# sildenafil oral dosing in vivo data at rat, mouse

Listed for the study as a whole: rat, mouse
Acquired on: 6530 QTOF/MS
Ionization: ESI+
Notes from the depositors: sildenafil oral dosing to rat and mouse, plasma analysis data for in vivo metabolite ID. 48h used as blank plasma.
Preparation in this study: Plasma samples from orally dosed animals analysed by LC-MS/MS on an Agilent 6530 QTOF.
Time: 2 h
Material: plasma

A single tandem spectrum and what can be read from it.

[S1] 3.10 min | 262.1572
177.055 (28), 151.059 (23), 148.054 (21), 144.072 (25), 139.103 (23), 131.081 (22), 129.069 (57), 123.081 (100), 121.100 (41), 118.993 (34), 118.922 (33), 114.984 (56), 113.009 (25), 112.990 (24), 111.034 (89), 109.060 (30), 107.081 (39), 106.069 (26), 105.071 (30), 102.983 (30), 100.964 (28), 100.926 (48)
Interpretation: Small ions: 131.081 C5H11N2O2+, 129.069 C10H9+, 107.081 C3H11N2O2+, 105.071 C8H9+. No confident formula. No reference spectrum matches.
